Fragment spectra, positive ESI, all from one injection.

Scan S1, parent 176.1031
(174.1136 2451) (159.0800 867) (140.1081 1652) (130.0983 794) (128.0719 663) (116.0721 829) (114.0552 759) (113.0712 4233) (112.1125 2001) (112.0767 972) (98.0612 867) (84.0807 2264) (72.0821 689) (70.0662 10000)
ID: [M+H]+ of C6H13N3O3; best candidate, uncertain: Citrulline, NC(=O)NCCCC(N)C(=O)O. Likely class: Carboxylic acids and derivatives. A better scan would help confirm this. Elutes at 18 s.
Candidates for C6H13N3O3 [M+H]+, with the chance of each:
Citrulline, NC(=O)NCCCC(N)C(=O)O, p=0.56
something else, p=0.44
Annotated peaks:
130.0983 C5H12N3O+ loss of CH2O2
116.0721 C5H10NO2+ loss of CH4N2O
114.0552 C5H8NO2+ loss of CH6N2O
113.0712 C5H9N2O+ loss of CH5NO2
98.0612 C5H8NO+ loss of CH6N2O2
84.0807 C5H10N+ loss of CH4N2O3
72.0821 C4H10N+
70.0662 C4H8N+

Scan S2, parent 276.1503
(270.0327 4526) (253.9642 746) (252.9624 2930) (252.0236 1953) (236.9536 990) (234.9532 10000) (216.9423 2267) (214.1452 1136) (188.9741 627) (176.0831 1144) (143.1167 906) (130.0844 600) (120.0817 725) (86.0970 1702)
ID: By mass alone: 120.0817 C8H10N+, 86.0970 C5H12N+. Elutes at 41 s.

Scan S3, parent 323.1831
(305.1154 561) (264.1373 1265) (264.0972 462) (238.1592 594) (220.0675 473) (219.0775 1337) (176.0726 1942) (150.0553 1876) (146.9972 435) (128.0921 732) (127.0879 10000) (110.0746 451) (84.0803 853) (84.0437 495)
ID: Best ion formula, uncertain: C14H23N6O3+. Elutes at 44 s.
Annotated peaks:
264.1373 C13H18N3O3+ loss of CH5N3
219.0775 C11H11N2O3+
176.0726 C10H10NO2+
150.0553 C8H8NO2+
127.0879 C6H11N2O+
84.0803 C5H10N+

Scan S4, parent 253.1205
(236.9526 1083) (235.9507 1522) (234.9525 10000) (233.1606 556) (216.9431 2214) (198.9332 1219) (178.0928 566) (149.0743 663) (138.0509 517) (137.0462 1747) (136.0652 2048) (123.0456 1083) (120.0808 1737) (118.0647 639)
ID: Composition C12H17N2O4+; not identified further. A better scan would help confirm this. Much of the strong signal is not assigned to this ion. Elutes at 50 s.

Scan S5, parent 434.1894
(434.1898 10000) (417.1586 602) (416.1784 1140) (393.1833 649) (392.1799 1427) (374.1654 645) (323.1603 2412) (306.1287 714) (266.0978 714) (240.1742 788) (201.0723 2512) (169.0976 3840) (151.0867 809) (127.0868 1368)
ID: Best ion formula, uncertain: C17H32N5O4S2+. Elutes at 62 s.
Annotated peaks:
434.1898 precursor
416.1784 C17H30N5O3S2+ loss of H2O
392.1799 C15H30N5O3S2+ loss of C2H2O
323.1603 C12H27N4O2S2+
306.1287 C15H20N3O2S+
266.0978 C12H16N3O2S+
169.0976 C8H13N2O2+
151.0867 C8H11N2O+
127.0868 C6H11N2O+

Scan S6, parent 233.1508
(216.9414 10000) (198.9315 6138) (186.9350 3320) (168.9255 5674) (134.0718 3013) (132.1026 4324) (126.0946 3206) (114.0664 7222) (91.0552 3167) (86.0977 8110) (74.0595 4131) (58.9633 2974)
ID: Best ion formula, uncertain: C10H21N2O4+. Much of the strong signal is not assigned to this ion. Elutes at 65 s.

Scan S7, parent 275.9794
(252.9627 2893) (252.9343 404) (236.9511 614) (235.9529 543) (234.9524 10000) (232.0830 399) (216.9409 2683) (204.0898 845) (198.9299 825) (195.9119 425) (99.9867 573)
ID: Reads as inorganic or metal-containing ion. Elutes at 74 s.

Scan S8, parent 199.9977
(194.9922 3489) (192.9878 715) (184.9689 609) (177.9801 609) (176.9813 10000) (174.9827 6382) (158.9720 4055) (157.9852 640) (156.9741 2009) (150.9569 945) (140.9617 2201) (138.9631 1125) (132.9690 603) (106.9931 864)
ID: Reads as inorganic or metal-containing ion. Elutes at 76 s.

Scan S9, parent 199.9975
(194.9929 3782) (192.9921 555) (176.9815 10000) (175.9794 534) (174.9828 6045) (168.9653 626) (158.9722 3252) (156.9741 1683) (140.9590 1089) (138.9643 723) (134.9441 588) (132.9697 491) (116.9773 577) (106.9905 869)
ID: Reads as inorganic or metal-containing ion. Elutes at 99 s.

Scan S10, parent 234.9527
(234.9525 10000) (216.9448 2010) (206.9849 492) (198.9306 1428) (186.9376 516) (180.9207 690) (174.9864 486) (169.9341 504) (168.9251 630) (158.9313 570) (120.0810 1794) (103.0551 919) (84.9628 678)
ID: Reads as inorganic or metal-containing ion. Elutes at 105 s.

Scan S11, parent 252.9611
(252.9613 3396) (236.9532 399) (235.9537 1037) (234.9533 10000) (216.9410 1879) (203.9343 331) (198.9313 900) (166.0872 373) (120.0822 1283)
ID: Reads as inorganic or metal-containing ion. Elutes at 108 s.

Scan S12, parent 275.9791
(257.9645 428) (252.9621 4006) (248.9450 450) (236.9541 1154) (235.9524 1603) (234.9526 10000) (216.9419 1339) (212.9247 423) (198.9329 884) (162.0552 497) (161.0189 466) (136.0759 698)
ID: Reads as inorganic or metal-containing ion. Elutes at 130 s.

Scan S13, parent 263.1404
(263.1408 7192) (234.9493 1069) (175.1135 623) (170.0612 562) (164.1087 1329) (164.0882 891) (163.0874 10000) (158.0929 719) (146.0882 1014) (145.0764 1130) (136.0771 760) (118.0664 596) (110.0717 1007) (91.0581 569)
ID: By mass alone: 118.0664 C8H8N+. Candidate ion formulas, none certain: C14H19N2O3+, score 0.36. Elutes at 154 s.

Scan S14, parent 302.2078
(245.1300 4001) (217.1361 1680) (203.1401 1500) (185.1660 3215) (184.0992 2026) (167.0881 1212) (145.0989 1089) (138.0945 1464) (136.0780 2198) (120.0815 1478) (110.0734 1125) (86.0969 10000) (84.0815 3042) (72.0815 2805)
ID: C14H28N3O4+; most likely C14H27N3O4 as [M+H]+. No structure assigned. A better scan would help confirm this. Elutes at 155 s.
Candidates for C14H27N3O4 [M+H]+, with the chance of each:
Ile-Val-Ala, CCC(C)C(N)C(=O)NC(C(=O)NC(C)C(=O)O)C(C)C, p=0.17
Val-Ile-Ala, CCC(C)C(NC(=O)C(N)C(C)C)C(=O)NC(C)C(=O)O, p=0.03
something else, p=0.80
Annotated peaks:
217.1361 C13H17N2O+ loss of CH11NO3
203.1401 C9H19N2O3+ loss of C5H9NO
185.1660 C10H21N2O+
184.0992 C9H14NO3+
145.0989 C6H13N2O2+
136.0780 C8H10NO+
120.0815 C8H10N+
86.0969 C5H12N+
84.0815 C5H10N+
72.0815 C4H10N+

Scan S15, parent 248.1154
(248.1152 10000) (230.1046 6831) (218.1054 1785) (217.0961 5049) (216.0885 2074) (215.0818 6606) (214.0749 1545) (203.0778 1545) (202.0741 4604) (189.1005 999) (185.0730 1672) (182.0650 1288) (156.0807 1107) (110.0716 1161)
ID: Best ion formula, uncertain: C11H14N5O2+. A better scan would help confirm this. Elutes at 162 s.
Candidates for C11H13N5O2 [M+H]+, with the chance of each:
CC(CO)c1cn2c3nc[nH]c3c(=O)n(C)c2n1 (in silico), p=0.11
something else, p=0.89
Annotated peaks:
248.1152 precursor
230.1046 C11H12N5O+ loss of H2O
218.1054 C10H12N5O+ loss of CH2O
216.0885 C10H10N5O+ loss of CH4O
214.0749 C10H8N5O+ loss of CH6O
202.0741 C9H8N5O+ loss of C2H6O
110.0716 C5H8N3+

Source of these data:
Species: Mus musculus
Acquired on: maXis
Study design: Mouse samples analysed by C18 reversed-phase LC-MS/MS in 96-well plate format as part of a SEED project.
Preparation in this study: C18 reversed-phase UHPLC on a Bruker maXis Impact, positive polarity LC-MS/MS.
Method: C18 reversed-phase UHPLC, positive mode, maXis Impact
Dataset: SEED - select analysis files
Accession: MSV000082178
